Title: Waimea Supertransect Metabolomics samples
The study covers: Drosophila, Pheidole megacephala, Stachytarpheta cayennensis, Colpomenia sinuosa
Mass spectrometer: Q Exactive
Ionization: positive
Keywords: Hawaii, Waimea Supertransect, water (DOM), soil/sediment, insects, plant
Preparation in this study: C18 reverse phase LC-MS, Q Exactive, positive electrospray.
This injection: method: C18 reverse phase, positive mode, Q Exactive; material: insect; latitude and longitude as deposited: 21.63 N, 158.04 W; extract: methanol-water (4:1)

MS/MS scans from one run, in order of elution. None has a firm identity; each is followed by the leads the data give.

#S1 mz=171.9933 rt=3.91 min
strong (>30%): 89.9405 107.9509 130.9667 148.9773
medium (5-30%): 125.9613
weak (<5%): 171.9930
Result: Likely inorganic or metal-containing ion. (p = 0.80)

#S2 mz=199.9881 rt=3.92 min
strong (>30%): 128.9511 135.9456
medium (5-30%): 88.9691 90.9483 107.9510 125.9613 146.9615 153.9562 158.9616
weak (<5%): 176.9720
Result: Likely inorganic or metal-containing ion. (p = 0.80)

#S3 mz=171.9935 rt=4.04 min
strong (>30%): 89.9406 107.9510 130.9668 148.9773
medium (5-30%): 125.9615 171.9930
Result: Likely inorganic or metal-containing ion. (p = 0.80)

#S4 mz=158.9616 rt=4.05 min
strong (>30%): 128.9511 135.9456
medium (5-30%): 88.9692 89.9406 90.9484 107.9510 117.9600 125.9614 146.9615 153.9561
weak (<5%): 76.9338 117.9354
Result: Likely inorganic or metal-containing ion. (p = 0.80)

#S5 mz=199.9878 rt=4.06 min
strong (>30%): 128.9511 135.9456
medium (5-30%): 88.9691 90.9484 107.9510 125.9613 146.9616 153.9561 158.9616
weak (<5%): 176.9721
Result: Likely inorganic or metal-containing ion. (p = 0.80)

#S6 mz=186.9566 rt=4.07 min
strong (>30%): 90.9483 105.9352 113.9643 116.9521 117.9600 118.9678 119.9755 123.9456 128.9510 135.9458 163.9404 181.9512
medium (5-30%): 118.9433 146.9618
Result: Likely inorganic or metal-containing ion. (p = 0.80)

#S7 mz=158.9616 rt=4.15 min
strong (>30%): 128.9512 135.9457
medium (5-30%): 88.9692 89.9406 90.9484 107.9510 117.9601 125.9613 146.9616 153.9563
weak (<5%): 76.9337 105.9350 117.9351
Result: Likely inorganic or metal-containing ion. (p = 0.80)

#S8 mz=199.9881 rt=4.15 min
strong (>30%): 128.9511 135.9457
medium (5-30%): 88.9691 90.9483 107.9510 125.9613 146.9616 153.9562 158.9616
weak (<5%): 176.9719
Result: Likely inorganic or metal-containing ion. (p = 0.80)

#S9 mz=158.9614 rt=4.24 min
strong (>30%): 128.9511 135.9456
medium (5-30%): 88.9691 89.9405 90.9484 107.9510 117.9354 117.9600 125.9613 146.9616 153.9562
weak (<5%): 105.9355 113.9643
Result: Likely inorganic or metal-containing ion. (p = 0.80)

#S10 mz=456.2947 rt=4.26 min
strong (>30%): 336.2511 456.2935 [precursor]
medium (5-30%): 143.0319 [C4H8NaO4+] 294.2410 [C16H33NNaO2+] 366.2639 [C19H37NNaO4+ loss of C3H6O3] 420.2729
weak (<5%): 210.0744 [C8H13NNaO4+]
Result: C22H43NNaO7+; most likely C22H43NO7 as [M+Na]+. No structure assigned. (p = 0.76)

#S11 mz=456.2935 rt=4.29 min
strong (>30%): 336.2513 [C18H35NNaO3+] 456.2938 [precursor]
medium (5-30%): 143.0322 [C4H8NaO4+] 210.0747 [C8H13NNaO4+] 294.2406 [C16H33NNaO2+] 366.2617 420.2726
Result: C22H43NNaO7+; most likely C22H43NO7 as [M+Na]+. No structure assigned. (p = 0.76)

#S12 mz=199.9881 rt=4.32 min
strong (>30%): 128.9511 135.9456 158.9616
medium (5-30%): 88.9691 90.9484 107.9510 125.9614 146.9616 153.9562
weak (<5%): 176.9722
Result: Likely inorganic or metal-containing ion. (p = 0.80)

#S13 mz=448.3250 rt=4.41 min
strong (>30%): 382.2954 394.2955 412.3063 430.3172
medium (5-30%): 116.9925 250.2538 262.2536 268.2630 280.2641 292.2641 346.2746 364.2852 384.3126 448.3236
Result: Neutral losses: 2 H2O to 412.3063, 3 H2O to 394.2955, C6H12O6 to 268.2630.

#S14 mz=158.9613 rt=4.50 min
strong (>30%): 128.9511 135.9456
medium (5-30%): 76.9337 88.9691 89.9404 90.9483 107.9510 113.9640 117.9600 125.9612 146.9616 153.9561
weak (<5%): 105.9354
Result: Likely inorganic or metal-containing ion. (p = 0.80)

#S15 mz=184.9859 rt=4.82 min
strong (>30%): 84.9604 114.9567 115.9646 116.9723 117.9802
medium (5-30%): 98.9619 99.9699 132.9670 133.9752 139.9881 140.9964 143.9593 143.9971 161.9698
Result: Likely inorganic or metal-containing ion. (p = 0.80)

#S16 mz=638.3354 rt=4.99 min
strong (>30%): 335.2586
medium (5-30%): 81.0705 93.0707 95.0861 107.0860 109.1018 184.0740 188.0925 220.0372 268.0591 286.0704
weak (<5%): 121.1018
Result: Low-mass fragments fit 109.1018 C8H13+, 107.0860 C8H11+, 95.0861 C7H11+, 93.0707 C7H9+, 81.0705 C6H9+. Tentative formulas, best first: C36H48NO9+ (100% of fragment height).

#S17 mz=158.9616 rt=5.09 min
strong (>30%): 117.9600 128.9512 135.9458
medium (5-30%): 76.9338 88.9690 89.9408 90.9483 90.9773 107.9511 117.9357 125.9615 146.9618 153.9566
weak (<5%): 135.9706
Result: Likely inorganic or metal-containing ion. (p = 0.80)

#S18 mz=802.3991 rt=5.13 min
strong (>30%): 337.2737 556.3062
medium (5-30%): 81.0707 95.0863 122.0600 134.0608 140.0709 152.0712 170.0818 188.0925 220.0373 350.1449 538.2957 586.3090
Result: Low-mass fragments fit 170.0818 C8H12NO3+, 152.0712 C8H10NO2+, 95.0863 C7H11+, 81.0707 C6H9+.

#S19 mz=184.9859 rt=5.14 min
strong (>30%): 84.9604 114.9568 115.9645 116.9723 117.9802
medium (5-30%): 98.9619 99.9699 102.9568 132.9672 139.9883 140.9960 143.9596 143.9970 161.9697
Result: Likely inorganic or metal-containing ion. (p = 0.80)

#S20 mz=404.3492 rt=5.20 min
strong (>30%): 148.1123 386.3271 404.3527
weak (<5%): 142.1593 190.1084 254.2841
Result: Low-mass fragments fit 148.1123 C10H14N+, 142.1593 C9H20N+.

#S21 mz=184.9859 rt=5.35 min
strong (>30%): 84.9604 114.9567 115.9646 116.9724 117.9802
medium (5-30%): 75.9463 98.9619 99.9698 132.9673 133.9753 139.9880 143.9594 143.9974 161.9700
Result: Likely inorganic or metal-containing ion. (p = 0.80)

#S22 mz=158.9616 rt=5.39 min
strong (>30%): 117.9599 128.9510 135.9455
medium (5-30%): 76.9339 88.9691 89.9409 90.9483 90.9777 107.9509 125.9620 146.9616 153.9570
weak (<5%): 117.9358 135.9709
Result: Likely inorganic or metal-containing ion. (p = 0.80)

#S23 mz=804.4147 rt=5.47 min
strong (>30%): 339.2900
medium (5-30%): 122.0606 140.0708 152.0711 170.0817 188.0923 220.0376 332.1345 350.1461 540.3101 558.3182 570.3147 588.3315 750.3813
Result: Low-mass fragments fit 152.0711 C8H10NO2+, 122.0606 C7H8NO+.

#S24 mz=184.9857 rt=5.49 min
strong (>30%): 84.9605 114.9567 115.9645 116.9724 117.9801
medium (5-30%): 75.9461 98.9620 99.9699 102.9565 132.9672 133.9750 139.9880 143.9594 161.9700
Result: Likely inorganic or metal-containing ion. (p = 0.80)

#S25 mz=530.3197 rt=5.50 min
strong (>30%): 86.0973 [C5H12N+] 146.9819 [C2H5NaO4P+] 325.2741 471.2493 [C22H41NaO7P+ loss of C3H9N]
medium (5-30%): 76.9427 83.0861 [C6H11+] 104.1075 [C5H14NO+] 121.1012 [C9H13+] 199.0268 228.2285 256.0197 277.7574 289.0396 530.3209 [precursor]
Result: Likely the lipid LPC 17:1 (C25H50NO7P, [M+Na]+). (p = 0.89)

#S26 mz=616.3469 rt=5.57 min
strong (>30%): 313.2741 [C19H37O3+]
medium (5-30%): 122.0605 [C7H8NO+] 140.0708 [C7H10NO2+] 152.0712 [C8H10NO2+] 170.0817 [C8H12NO3+] 188.0921 [C8H14NO4+] 220.0371 [C7H11NO5P+] 514.2931 532.3046 [C26H47NO8P+ loss of CH8O4]
weak (<5%): 206.1033 [C8H16NO5+]
Result: C27H55NO12P+; most likely C27H54NO12P as [M+H]+. No structure assigned. Likely class: Glycerophospholipids. (p = 0.88).
Ranked candidates for C27H54NO12P [M+H]+: 0.41 CCCCCCCCCCCCCCCC(=O)OCC(O)COP(=O)(O)OCCNCC1(O)OCC(O)C(O)C1O; 0.13 CCCCCCCCCCCCCCCC(=O)OC(CO)COP(=O)(O)OCCNCC1(O)OCC(O)C(O)C1O; 0.46 not listed

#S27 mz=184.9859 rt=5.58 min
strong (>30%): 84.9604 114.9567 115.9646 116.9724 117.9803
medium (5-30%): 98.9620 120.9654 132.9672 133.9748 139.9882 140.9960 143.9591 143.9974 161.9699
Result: Likely inorganic or metal-containing ion. (p = 0.80)

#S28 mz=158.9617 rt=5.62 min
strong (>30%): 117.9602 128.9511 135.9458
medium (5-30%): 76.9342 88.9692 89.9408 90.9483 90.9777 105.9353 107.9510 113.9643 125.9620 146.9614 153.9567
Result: Likely inorganic or metal-containing ion. (p = 0.80)

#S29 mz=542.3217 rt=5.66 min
strong (>30%): 104.1076 [C5H14NO+] 483.2492 [C23H41NaO7P+ loss of C3H9N]
medium (5-30%): 86.0972 [C5H12N+] 146.9821 [C2H5NaO4P+] 337.2748 [C21H37O3+] 542.3234 [precursor]
Result: C26H50NNaO7P+; most likely C26H50NO7P as [M+Na]+. No structure assigned. Likely class: Glycerophospholipids. (p = 0.95)
